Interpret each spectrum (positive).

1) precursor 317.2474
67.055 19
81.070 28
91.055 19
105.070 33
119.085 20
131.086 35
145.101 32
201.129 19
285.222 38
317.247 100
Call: C21H33O2+; most likely C21H32O2 as [M+H]+. No structure assigned. Likely class: Fatty Acyls. Estimated probability 0.75. RT = 7.4 min.
Peak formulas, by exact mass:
- m/z 317.247 precursor
- m/z 285.222 C20H29O+
- m/z 145.101 C11H13+
- m/z 131.086 C10H11+
- m/z 119.085 C9H11+
- m/z 105.070 C8H9+
- m/z 91.055 C7H7+
- m/z 81.070 C6H9+
- m/z 67.055 C5H7+

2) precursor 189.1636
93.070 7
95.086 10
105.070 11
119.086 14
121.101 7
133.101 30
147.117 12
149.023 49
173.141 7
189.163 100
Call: The ion is C14H21+. Estimated probability 1.00. RT = 8.9 min.
Peak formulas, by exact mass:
- m/z 189.163 precursor
- m/z 147.117 C11H15+
- m/z 133.101 C10H13+
- m/z 121.101 C9H13+
- m/z 119.086 C9H11+
- m/z 105.070 C8H9+
- m/z 95.086 C7H11+
- m/z 93.070 C7H9+
Chance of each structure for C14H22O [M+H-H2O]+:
- C=C(C)C1CCC2(C)CCC(O)C=C2C1 4%
- CC1=CC2(C=CC(C)O2)C(C(C)C)CC1 3%
- 7,7-dimethyl-6-methylidenetricyclo[6.2.1.01,5]undecan-3-ol, C=C1C2CC(O)CC23CCC(C3)C1(C)C 3%
- not listed 90%

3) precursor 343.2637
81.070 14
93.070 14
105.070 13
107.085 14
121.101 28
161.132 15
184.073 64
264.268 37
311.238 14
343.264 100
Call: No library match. Formula: undetermined. Losses from the precursor: CH4O to 311.238. Fragments with one fitting formula: 161.132 C12H17+, 121.101 C9H13+, 107.085 C8H11+, 105.070 C8H9+, 93.070 C7H9+, 81.070 C6H9+. RT = 8.6 min

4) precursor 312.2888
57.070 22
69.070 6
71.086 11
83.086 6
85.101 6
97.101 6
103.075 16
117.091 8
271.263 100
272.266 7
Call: Best ion formula, uncertain: C19H38NO2+. Estimated probability 0.75. RT = 9.2 min.
Peak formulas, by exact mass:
- m/z 271.263 C17H35O2+
- m/z 117.091 C6H13O2+
- m/z 103.075 C5H11O2+
- m/z 97.101 C7H13+
- m/z 85.101 C6H13+
- m/z 83.086 C6H11+
- m/z 71.086 C5H11+
- m/z 69.070 C5H9+
- m/z 57.070 C4H9+

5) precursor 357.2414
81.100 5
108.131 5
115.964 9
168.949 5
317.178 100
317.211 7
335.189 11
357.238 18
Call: Best ion formula, uncertain: C21H34NaO3+. This ion alone may not settle the call. Some main peaks are unassigned, so the spectrum may be mixed. RT = 7.5 min

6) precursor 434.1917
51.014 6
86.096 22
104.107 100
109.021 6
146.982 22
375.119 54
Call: C17H34NNaO8P+; most likely C17H34NO8P as [M+Na]+. No structure assigned. Likely class: Glycerophospholipids. Estimated probability 0.82. RT = 2.7 min.
Peak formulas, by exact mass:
- m/z 375.119 C14H25NaO8P+
- m/z 146.982 C2H5NaO4P+
- m/z 104.107 C5H14NO+
- m/z 86.096 C5H12N+

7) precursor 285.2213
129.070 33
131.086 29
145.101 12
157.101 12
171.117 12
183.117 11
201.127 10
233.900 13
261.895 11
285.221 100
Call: Best ion formula, uncertain: C20H29O+. Estimated probability 0.77. RT = 7.4 min.
Peak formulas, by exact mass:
- m/z 285.221 precursor
- m/z 201.127 C14H17O+
- m/z 183.117 C14H15+
- m/z 171.117 C13H15+
- m/z 157.101 C12H13+
- m/z 145.101 C11H13+
- m/z 131.086 C10H11+
- m/z 129.070 C10H9+

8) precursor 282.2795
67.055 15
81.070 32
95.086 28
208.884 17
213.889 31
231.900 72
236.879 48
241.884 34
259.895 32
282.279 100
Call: The ion is C18H36NO+. Some main peaks are unassigned, so the spectrum may be mixed. RT = 5.9 min

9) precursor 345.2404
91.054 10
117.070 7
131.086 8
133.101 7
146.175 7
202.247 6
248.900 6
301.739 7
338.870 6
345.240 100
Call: The ion is C20H34NaO3+. This ion alone may not settle the call. RT = 7.8 min

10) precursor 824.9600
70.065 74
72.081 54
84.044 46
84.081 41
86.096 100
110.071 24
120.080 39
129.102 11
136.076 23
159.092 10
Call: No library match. Formula: undetermined. Fragments with one fitting formula: 159.092 C10H11N2+, 136.076 C8H10NO+, 129.102 C6H13N2O+, 120.080 C8H10N+, 110.071 C5H8N3+, 86.096 C5H12N+, 84.081 C5H10N+, 84.044 C4H6NO+, 72.081 C4H10N+, 70.065 C4H8N+. Commonly read as 136.076 (tyrosine immonium), 120.080 (phenylalanine immonium), 110.071 (histidine immonium), though other structures fit. RT = 4.9 min

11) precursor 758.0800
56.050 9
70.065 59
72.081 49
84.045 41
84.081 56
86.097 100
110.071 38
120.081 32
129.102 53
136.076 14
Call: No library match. Formula: undetermined. Fragments with one fitting formula: 136.076 C8H10NO+, 129.102 C6H13N2O+, 120.081 C8H10N+, 110.071 C5H8N3+, 86.097 C5H12N+, 84.081 C5H10N+, 84.045 C4H6NO+, 72.081 C4H10N+, 70.065 C4H8N+, 56.050 C3H6N+. Commonly read as 120.081 (phenylalanine immonium), 110.071 (histidine immonium), 86.097 (leucine or isoleucine immonium), though other structures fit. RT = 4.4 min

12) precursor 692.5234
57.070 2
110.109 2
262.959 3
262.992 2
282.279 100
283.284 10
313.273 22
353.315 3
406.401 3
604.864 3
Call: Tentatively LNAPE 16:0/N-16:0, CCCCCCCCCCCCCCCC(=O)NCCOP(=O)(O)OCC(O)COC(=O)CCCCCCCCCCCCCCC or a related isomer (C37H74NO8P, [M+H]+). Likely class: Glycerophospholipids. Estimated probability 0.56. RT = 11.7 min.
Peak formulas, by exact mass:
- m/z 313.273 C19H37O3+
- m/z 282.279 C18H36NO+
Chance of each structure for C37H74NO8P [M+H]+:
- LNAPE 16:0/N-16:0, CCCCCCCCCCCCCCCC(=O)NCCOP(=O)(O)OCC(O)COC(=O)CCCCCCCCCCCCCCC 56%
- not listed 44%

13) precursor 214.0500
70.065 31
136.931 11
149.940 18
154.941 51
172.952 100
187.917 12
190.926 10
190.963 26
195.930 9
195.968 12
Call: Likely inorganic or metal-containing ion. Estimated probability 0.80. RT = 0.4 min

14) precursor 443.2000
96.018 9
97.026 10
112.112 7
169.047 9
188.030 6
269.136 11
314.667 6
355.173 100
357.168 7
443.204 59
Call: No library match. Formula: undetermined. Fragments with one fitting formula: 112.112 C7H14N+. RT = 4.4 min

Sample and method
Organism: Mus musculus
Mass spectrometer: Q Exactive
Sample: extract: methanol-water (1:1); method: C18 reverse phase, positive ESI, Q Exactive; sex: female; material: uterus
Study: ABX 3D Mouse Plates 17-21
